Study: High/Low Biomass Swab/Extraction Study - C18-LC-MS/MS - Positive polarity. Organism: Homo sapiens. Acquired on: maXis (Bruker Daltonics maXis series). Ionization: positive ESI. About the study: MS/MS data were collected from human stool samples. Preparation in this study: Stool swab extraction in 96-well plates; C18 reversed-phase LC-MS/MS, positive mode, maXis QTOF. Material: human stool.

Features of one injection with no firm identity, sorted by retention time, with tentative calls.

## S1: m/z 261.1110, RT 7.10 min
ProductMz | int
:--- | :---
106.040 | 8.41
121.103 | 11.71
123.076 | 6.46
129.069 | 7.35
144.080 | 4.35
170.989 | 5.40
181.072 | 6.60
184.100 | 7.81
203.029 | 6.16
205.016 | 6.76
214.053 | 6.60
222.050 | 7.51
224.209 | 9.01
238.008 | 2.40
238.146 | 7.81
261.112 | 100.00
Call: The ion is C13H18NaO4+. Another ion of the same compound would help confirm this.

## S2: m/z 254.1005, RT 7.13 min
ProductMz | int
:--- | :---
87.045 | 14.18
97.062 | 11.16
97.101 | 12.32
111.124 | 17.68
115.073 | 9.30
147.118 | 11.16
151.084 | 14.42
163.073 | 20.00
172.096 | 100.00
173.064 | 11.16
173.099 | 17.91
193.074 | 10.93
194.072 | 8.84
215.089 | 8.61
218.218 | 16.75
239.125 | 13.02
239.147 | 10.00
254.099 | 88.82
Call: Ion formula probably C10H17NNaO5+. A better scan would help confirm this.
Chance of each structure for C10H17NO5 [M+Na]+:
- 2-[acetyl(2-acetyloxyethyl)amino]ethyl acetate, CC(=O)OCCN(CCOC(C)=O)C(C)=O (0.19)
- none of these (0.81)

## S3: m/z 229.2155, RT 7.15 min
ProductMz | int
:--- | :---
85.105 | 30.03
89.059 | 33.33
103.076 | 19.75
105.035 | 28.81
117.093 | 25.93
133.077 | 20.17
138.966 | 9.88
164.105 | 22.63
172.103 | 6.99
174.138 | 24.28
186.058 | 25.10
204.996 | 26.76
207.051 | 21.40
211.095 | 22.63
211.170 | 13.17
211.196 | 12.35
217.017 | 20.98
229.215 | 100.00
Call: The ion is C14H29O2+. A better scan would help confirm this.

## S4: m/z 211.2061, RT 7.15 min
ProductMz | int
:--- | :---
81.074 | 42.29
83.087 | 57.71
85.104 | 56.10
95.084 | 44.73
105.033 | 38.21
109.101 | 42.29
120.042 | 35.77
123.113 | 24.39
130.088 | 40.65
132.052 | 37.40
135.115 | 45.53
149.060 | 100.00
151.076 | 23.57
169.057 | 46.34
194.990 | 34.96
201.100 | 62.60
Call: The ion is C14H27O+. A better scan would help confirm this. Much of the strong signal is not assigned to this ion.

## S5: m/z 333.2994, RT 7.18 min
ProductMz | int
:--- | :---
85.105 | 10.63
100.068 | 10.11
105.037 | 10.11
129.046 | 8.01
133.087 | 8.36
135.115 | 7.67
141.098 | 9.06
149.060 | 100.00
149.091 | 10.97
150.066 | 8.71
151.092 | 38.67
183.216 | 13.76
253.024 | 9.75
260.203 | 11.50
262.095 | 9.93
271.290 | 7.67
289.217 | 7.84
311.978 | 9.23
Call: Ion formula probably C19H41O4+. A better scan would help confirm this.

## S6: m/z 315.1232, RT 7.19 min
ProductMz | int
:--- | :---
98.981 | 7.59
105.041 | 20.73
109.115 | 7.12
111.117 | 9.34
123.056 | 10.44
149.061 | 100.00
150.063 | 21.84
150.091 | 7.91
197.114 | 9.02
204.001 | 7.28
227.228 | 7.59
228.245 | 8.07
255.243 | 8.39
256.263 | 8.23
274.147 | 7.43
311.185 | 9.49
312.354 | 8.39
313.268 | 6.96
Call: Tentatively Diethylene glycol dibenzoate, O=C(OCCOCCOC(=O)c1ccccc1)c1ccccc1 or a related isomer (C18H18O5, [M+H]+). A better scan would help confirm this.
Chance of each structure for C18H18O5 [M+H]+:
- Diethylene glycol dibenzoate, O=C(OCCOCCOC(=O)c1ccccc1)c1ccccc1 (0.31)
- none of these (0.69)

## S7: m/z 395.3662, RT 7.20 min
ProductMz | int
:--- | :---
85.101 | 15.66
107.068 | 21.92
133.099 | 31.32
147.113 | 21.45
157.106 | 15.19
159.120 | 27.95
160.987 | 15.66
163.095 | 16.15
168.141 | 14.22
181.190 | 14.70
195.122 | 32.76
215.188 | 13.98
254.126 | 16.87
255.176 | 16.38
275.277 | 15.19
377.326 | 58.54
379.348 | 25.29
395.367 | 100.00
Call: Ion formula probably C29H47+. A better scan would help confirm this. Much of the strong signal is not assigned to this ion.

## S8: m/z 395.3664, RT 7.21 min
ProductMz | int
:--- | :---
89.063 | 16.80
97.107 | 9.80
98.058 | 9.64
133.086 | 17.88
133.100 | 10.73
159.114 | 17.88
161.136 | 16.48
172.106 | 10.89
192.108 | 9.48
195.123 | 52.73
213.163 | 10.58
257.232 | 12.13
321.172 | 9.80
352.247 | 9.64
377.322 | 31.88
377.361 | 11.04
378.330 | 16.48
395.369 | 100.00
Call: Ion formula probably C29H47+. A better scan would help confirm this. Much of the strong signal is not assigned to this ion.

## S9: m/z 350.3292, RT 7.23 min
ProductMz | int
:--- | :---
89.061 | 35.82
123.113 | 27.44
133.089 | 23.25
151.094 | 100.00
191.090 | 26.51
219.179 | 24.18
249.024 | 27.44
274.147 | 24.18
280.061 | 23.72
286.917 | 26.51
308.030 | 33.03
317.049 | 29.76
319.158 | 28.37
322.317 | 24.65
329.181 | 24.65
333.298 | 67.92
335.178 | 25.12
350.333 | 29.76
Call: Ion formula probably C19H44NO4+. A better scan would help confirm this. Much of the strong signal is not assigned to this ion.

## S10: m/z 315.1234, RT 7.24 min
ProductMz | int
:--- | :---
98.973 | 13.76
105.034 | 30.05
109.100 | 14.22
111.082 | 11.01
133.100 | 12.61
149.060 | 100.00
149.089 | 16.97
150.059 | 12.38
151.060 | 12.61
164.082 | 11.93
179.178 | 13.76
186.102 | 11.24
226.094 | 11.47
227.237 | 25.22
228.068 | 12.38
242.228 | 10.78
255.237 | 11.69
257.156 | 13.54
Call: Peaks explained: 149.060 C9H9O2+, 109.100 C8H13+, 105.034 C7H5O+. Tentatively Diethylene glycol dibenzoate, O=C(OCCOCCOC(=O)c1ccccc1)c1ccccc1 or a related isomer (C18H18O5, [M+H]+).
Chance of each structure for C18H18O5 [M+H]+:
- Diethylene glycol dibenzoate, O=C(OCCOCCOC(=O)c1ccccc1)c1ccccc1 (0.43)
- none of these (0.57)

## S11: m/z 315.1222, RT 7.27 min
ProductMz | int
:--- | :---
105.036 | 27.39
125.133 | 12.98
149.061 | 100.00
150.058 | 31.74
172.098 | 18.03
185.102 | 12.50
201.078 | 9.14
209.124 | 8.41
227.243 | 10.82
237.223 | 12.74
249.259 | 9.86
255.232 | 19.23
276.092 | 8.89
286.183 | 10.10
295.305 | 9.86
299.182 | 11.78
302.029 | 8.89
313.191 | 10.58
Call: [M+H]+ of C18H18O5; best candidate, uncertain: Diethylene glycol dibenzoate, O=C(OCCOCCOC(=O)c1ccccc1)c1ccccc1. Much of the strong signal is not assigned to this ion.

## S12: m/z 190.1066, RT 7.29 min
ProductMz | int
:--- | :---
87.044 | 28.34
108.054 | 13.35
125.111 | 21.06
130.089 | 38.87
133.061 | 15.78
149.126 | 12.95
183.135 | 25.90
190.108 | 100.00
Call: Ion formula probably C8H16NO4+. A better scan would help confirm this.

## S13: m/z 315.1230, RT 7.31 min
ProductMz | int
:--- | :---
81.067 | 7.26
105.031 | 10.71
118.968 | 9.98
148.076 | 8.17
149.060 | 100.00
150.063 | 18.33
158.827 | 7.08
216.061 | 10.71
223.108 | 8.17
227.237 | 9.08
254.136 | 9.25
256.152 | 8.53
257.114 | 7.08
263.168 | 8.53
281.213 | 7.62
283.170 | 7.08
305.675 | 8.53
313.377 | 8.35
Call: Tentatively Diethylene glycol dibenzoate, O=C(OCCOCCOC(=O)c1ccccc1)c1ccccc1 or a related isomer (C18H18O5, [M+H]+).
Chance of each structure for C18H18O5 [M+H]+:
- Diethylene glycol dibenzoate, O=C(OCCOCCOC(=O)c1ccccc1)c1ccccc1 (0.43)
- none of these (0.57)

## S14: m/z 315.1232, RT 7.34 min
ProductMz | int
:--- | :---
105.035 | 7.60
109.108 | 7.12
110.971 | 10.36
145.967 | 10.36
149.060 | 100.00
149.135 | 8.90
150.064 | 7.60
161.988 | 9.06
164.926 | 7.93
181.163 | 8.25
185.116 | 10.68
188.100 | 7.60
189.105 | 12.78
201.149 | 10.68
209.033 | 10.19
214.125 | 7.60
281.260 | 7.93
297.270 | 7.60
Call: Tentatively Diethylene glycol dibenzoate, O=C(OCCOCCOC(=O)c1ccccc1)c1ccccc1 or a related isomer (C18H18O5, [M+H]+).
Chance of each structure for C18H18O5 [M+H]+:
- Diethylene glycol dibenzoate, O=C(OCCOCCOC(=O)c1ccccc1)c1ccccc1 (0.43)
- none of these (0.57)

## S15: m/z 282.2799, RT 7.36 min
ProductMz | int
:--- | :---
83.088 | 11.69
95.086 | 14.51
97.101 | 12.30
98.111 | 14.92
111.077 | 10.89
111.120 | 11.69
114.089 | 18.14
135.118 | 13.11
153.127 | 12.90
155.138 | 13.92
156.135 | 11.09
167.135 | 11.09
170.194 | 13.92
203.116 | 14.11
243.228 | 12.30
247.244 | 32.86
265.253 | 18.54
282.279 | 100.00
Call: Peaks explained: 265.253 C18H33O+, 247.244 C18H31+, 135.118 C10H15+, 95.086 C7H11+. The ion is C18H36NO+.
